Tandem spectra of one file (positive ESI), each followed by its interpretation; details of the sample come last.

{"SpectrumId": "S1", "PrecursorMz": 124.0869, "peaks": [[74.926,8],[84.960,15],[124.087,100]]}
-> Ion formula probably C6H10N3+. A better scan would help confirm this. tR 8.9 min.

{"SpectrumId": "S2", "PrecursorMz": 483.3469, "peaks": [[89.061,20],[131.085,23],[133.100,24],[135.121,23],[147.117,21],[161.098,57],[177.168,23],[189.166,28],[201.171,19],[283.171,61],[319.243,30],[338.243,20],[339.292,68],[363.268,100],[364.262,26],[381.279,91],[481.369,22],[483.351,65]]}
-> Ion formula probably C31H47O4+. tR 8.8 min.
Annotated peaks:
  131.085 = C10H11+
  147.117 = C11H15+
  161.098 = C11H13O+
  189.166 = C14H21+
  283.171 = C19H23O2+
  319.243 = C24H31+
  339.292 = C21H39O3+
  363.268 = C26H35O+
  381.279 = C26H37O2+
  483.351 = C31H47O4+ precursor
Structure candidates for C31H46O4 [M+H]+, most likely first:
  COC(=O)C1(C)C=C2C3=CC(=O)C4C5(C)CCC(O)C(C)(C)C5CCC4(C)C3(C)CCC2(C)CC1 (15%)
  not listed (85%)

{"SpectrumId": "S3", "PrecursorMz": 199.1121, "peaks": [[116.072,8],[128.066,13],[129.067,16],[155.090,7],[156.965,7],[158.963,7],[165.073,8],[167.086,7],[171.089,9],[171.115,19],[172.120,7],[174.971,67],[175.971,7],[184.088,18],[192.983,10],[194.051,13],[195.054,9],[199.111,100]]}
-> The ion is C14H15O+. A better scan would help confirm this. tR 8.7 min.

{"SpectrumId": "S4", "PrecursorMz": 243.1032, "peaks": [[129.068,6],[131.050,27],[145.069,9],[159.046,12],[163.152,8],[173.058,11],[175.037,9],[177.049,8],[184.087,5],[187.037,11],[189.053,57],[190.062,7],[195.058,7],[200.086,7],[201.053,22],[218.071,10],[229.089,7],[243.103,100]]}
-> Ion formula probably C15H15O3+. tR 8.6 min.

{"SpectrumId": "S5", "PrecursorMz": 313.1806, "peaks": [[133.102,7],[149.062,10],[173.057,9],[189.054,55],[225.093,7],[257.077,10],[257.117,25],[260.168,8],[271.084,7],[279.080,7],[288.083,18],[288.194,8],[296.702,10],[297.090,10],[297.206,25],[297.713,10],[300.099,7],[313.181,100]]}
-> Ion formula probably C20H25O3+. tR 8.6 min.

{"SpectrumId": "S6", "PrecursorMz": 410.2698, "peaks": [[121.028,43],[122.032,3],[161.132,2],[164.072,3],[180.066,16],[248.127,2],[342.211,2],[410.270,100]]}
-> Ion formula probably C26H36NO3+. tR 8.8 min.
Annotated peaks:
  121.028 = C7H5O2+
  161.132 = C12H17+
  164.072 = C9H10NO2+
  180.066 = C9H10NO3+
  248.127 = C14H18NO3+
  342.211 = C21H28NO3+ loss of C5H8
  410.270 = C26H36NO3+ precursor

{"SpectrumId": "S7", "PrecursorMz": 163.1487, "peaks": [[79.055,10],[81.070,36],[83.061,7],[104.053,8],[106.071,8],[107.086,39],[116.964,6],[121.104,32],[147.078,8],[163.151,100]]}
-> Neutral losses: C4H8 to 107.086. Small ions: 81.070 C6H9+, 79.055 C6H7+. tR 8.6 min.

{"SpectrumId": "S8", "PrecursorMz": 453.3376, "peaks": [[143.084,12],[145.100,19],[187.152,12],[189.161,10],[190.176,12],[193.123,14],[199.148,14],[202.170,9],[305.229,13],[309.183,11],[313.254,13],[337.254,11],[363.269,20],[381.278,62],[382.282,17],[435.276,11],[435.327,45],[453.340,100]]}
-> Ion formula probably C30H45O3+. tR 8.8 min.
Annotated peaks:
  193.123 = C12H17O2+
  199.148 = C15H19+
  305.229 = C23H29+
  313.254 = C22H33O+
  337.254 = C24H33O+
  363.269 = C26H35O+ loss of C4H10O2
  381.278 = C26H37O2+ loss of C4H8O
  435.327 = C30H43O2+ loss of H2O
  453.340 = C30H45O3+ precursor

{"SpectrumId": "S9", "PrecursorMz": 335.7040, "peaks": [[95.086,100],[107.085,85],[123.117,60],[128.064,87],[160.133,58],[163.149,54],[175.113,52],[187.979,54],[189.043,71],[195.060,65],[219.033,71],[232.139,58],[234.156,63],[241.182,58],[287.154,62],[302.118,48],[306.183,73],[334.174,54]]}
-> Small ions: 95.086 C7H11+. tR 8.8 min.

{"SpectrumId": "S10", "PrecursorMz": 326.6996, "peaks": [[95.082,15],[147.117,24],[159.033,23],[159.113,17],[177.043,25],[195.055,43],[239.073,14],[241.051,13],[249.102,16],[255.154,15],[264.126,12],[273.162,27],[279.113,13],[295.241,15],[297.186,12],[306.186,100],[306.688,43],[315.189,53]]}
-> No confident match or formula. tR 8.7 min.

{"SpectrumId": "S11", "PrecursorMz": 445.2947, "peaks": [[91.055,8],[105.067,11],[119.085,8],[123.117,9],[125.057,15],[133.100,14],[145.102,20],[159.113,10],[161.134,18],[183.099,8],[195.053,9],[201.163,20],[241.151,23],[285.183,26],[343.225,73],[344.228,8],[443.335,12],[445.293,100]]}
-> Likely formula C25H42O5 ([M+Na]+, ion C25H42NaO5+). Class: Prenol lipids. A better scan would help confirm this. tR 8.6 min.
Annotated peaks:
  91.055 = C7H7+
  123.117 = C9H15+
  125.057 = C5H10NaO2+
  145.102 = C11H13+
  161.134 = C12H17+
  183.099 = C8H16NaO3+
  285.183 = C17H26NaO2+
  445.293 = C25H42NaO5+ precursor

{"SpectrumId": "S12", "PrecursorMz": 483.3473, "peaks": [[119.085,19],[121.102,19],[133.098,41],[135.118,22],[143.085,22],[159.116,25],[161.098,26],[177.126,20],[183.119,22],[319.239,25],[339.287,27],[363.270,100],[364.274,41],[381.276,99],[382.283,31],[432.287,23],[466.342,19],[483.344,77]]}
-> Small ions: 135.118 C10H15+, 121.102 C9H13+. tR 8.8 min.

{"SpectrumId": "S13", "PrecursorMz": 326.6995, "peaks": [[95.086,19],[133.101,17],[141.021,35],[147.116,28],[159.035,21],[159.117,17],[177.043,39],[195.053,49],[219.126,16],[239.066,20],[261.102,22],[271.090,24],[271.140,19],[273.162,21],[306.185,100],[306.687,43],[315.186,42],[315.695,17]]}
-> Small ions: 95.086 C7H11+. tR 8.7 min.

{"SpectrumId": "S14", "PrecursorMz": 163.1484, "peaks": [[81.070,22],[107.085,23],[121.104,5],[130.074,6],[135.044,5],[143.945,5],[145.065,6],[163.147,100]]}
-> The ion is C12H19+. A better scan would help confirm this. tR 8.9 min.
Annotated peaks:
  81.070 = C6H9+ loss of C6H10
  107.085 = C8H11+ loss of C4H8
  163.147 = C12H19+ precursor

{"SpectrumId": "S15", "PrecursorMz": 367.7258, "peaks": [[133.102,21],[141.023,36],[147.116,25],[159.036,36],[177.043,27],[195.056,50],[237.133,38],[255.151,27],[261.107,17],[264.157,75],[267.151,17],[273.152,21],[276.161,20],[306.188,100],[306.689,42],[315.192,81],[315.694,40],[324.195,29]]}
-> Small ions: 133.102 C10H13+. tR 8.8 min.

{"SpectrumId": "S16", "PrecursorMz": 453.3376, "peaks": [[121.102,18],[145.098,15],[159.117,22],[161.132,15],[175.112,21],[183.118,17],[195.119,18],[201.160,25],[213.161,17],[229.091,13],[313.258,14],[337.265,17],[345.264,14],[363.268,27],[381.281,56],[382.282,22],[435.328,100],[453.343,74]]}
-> Neutral losses: H2O to 435.328. Small ions: 121.102 C9H13+. tR 8.7 min.

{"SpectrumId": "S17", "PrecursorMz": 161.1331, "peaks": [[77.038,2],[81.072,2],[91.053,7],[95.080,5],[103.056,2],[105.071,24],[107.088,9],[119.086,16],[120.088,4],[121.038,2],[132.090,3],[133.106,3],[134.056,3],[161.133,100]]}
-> The ion is C12H17+. A better scan would help confirm this. tR 8.6 min.
Annotated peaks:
  77.038 = C6H5+ loss of C6H12
  91.053 = C7H7+ loss of C5H10
  103.056 = C8H7+ loss of C4H10
  105.071 = C8H9+ loss of C4H8
  119.086 = C9H11+ loss of C3H6
  161.133 = C12H17+ precursor
Structure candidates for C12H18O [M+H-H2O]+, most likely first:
  1-ethenyl-2-methyl-5-prop-1-en-2-ylcyclohex-2-en-1-ol, C=CC1(O)CC(C(=C)C)CC=C1C (12%)
  CC1(C)C2CC=C(C3(O)CC3)C1C2 (6%)
  3-(6,6-dimethyl-2-bicyclo[3.1.1]hept-2-enyl)prop-2-en-1-ol, CC1(C)C2CC=C(C=CCO)C1C2 (3%)
  4,7-dimethyl-2,3,4,4a,5,6-hexahydronaphthalen-2-ol, CC1=CC2=CC(O)CC(C)C2CC1 (3%)
  not listed (76%)

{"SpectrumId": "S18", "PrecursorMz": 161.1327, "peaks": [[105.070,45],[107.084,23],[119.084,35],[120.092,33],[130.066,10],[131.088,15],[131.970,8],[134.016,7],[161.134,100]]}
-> The ion is C12H17+. tR 8.7 min.

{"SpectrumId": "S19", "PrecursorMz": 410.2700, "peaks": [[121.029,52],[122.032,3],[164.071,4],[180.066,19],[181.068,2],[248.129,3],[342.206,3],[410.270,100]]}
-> Ion formula probably C26H36NO3+. tR 8.8 min.
Annotated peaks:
  121.029 = C7H5O2+
  164.071 = C9H10NO2+
  180.066 = C9H10NO3+
  248.129 = C14H18NO3+
  342.206 = C21H28NO3+ loss of C5H8
  410.270 = C26H36NO3+ precursor

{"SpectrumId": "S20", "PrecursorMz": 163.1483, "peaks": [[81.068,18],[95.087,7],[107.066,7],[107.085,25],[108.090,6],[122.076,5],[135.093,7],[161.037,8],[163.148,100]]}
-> The ion is C12H19+. tR 8.6 min.

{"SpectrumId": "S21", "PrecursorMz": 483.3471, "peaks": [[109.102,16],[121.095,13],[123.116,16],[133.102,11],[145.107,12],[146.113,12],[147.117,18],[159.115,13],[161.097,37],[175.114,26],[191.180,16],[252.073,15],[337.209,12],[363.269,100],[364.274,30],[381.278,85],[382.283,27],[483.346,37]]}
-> Ion formula probably C31H47O4+. tR 8.8 min.
Annotated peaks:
  109.102 = C8H13+
  133.102 = C10H13+
  147.117 = C11H15+
  161.097 = C11H13O+
  191.180 = C14H23+
  363.269 = C26H35O+
  381.278 = C26H37O2+
  483.346 = C31H47O4+ precursor

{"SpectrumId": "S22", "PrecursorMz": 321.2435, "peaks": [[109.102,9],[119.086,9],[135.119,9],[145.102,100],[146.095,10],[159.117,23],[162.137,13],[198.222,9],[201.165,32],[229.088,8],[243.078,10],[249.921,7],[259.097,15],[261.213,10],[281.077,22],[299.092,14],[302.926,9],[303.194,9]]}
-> Ion formula probably C20H33O3+. tR 8.9 min.
Annotated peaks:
  109.102 = C8H13+
  119.086 = C9H11+
  145.102 = C11H13+
  159.117 = C12H15+
  201.165 = C15H21+
Structure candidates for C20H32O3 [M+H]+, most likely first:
  CCC(C)C(=O)OC1CC(O)C=C2C=CC(C)C(C(C)(C)C)C21 (10%)
  CCC(C)C(=O)OC1CC=CC2=CC(O)C(C)C(C(C)(C)C)C21 (5%)
  not listed (85%)

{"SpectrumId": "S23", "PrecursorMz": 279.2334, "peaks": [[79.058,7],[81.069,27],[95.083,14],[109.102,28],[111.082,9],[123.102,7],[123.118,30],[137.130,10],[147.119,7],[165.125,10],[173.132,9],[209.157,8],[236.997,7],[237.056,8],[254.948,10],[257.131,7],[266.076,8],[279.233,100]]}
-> Ion formula probably C18H31O2+. tR 8.9 min.

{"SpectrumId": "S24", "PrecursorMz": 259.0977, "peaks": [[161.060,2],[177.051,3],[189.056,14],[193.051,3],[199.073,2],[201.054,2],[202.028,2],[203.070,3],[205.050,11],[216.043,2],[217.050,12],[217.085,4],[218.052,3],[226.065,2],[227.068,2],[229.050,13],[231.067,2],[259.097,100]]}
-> Likely formula C15H14O4 ([M+H]+, ion C15H15O4+). tR 8.6 min.
Annotated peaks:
  161.060 = C10H9O2+ loss of C5H6O2
  189.056 = C11H9O3+ loss of C4H6O
  193.051 = C10H9O4+ loss of C5H6
  201.054 = C12H9O3+ loss of C3H6O
  203.070 = C12H11O3+ loss of C3H4O
  205.050 = C11H9O4+ loss of C4H6
  217.050 = C12H9O4+ loss of C3H6
  217.085 = C13H13O3+ loss of C2H2O
  229.050 = C13H9O4+ loss of C2H6
  231.067 = C13H11O4+ loss of C2H4
  259.097 = C15H15O4+ precursor

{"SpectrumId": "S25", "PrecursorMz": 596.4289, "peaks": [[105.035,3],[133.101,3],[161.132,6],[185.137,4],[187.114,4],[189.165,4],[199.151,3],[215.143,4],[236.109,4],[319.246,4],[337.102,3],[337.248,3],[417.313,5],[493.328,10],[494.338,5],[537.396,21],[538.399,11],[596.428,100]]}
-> Unknown. tR 8.7 min.

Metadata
Sample origin: Citrus sinensis
MS platform: maXis 4G
Preparation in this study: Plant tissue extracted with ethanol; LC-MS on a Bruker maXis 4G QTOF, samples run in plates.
Hlb disease rating: 2.5
Material: Roots
Health: Survivor
Genotype: rootstock: Sour Orange
Strain: Parson Brown
Data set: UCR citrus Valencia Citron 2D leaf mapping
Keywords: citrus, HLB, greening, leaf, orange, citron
